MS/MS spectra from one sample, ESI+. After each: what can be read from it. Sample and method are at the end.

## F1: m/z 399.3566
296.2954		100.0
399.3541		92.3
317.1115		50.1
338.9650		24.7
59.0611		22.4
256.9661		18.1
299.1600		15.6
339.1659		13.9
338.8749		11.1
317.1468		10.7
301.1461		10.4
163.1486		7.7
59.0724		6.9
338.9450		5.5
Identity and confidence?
Low-mass fragments fit 163.1486 C12H19+, 59.0611 C2H7N2+. Elutes at 92 s.

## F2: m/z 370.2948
227.1285		100.0 "C12H19O4+"
370.2950		83.7 "precursor"
352.3535		22.5
353.2825		17.8
121.0704		16.7
165.0899		15.9
353.3110		15.8
88.1128		12.0
353.2672		10.4 "C21H37O4+"
317.2780		8.7
353.2293		8.6
353.3418		8.6
59.0643		7.5
89.0619		7.4
Which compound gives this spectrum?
C21H40NO4+; most likely C21H36O4 as [M+NH4]+. No structure assigned. Confidence 0.83. Elutes at 97 s.
Possible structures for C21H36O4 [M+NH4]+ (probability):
- CCCCCCC(C)(C)c1ccc(OCCOCCOCCO)cc1, p=0.31
- 2-[2-[2-(4-nonylphenoxy)ethoxy]ethoxy]ethanol, CCCCCCCCCc1ccc(OCCOCCOCCO)cc1, p=0.23
- CCCCCC(C)(CC)c1ccc(OCCOCCOCCO)cc1, p=0.04
- none of these, p=0.42

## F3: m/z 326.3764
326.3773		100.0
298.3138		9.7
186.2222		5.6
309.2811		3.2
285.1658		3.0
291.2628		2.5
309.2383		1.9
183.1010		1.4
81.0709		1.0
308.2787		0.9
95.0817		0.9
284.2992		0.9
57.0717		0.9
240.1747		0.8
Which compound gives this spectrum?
Tentative composition C22H48N+. Elutes at 104 s.

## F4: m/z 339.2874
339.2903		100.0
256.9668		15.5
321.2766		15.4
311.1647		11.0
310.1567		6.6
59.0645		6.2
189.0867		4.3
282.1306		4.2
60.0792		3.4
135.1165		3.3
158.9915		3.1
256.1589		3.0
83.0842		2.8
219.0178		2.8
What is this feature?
Tentative composition C21H39O3+. A better scan would help confirm this. Elutes at 107 s.

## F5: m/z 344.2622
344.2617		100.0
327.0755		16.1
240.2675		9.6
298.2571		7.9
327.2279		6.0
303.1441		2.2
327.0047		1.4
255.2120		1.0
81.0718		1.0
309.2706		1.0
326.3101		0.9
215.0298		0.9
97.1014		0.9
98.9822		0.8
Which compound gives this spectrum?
C19H38NO2S+; most likely C19H37NO2S as [M+H]+. No structure assigned. Elutes at 110 s.

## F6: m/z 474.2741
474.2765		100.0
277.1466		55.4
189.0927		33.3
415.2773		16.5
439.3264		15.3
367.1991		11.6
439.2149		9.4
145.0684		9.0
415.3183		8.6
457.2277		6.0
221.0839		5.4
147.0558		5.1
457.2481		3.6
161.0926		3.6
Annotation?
No confident match or formula. Elutes at 111 s.

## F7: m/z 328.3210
311.2933		100.0 "C20H39O2+"
328.3226		32.1 "precursor"
310.3103		21.1 "C20H40NO+"
151.1508		5.9
310.3492		5.5
69.0728		4.6
191.1841		4.6
149.1334		4.5 "C11H17+"
137.1347		4.0
Best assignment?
Tentative composition C20H42NO2+. Another ion of the same compound would help confirm this. Confidence 0.85. Elutes at 112 s.

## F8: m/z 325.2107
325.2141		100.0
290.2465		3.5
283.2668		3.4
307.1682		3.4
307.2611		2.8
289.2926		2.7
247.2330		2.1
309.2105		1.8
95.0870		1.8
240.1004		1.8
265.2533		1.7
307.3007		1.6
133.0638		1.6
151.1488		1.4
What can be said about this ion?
Low-mass fragments fit 151.1488 C11H19+. Elutes at 115 s.

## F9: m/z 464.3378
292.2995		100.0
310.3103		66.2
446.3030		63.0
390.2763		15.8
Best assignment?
Candidate ion formulas, none certain: C27H46NO5+, score 0.29. Elutes at 126 s.

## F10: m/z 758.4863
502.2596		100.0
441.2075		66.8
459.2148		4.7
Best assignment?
Candidate ion formulas, none certain: C49H64N3O4+, score 0.12. Elutes at 134 s.

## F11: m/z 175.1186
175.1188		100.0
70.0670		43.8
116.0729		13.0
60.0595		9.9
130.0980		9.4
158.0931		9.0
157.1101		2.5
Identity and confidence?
The ion is C6H15N4O2+. A better scan would help confirm this. Elutes at 135 s.

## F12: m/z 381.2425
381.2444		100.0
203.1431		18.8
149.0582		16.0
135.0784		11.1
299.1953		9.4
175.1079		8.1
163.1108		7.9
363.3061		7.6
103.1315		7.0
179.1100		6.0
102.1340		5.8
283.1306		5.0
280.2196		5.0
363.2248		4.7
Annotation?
Tentative composition C25H33O3+. Elutes at 136 s.

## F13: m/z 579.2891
301.1410		100.0 "C16H22NaO4+"
301.2111		15.7
579.2917		14.6 "precursor"
What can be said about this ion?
The ion is C32H44NaO8+. A better scan would help confirm this. Confidence 0.91. Elutes at 137 s.

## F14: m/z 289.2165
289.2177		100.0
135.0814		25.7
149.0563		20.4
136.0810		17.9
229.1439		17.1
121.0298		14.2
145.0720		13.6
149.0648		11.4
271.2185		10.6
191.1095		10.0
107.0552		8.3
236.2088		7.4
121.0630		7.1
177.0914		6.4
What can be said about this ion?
Tentative composition C19H29O2+. Elutes at 140 s.

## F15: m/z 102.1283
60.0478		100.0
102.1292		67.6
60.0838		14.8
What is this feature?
Tentative composition C6H16N+. Elutes at 145 s.

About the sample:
Organism: Mus musculus
Study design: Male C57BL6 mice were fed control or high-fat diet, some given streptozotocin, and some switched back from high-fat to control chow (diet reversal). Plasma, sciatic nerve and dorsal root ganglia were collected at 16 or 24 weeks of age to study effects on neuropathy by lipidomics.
Strain: C57BL/6
Time: 16 weeks of age
Treatment: high-fat diet plus streptozotocin
Material: dorsal root ganglia
Study: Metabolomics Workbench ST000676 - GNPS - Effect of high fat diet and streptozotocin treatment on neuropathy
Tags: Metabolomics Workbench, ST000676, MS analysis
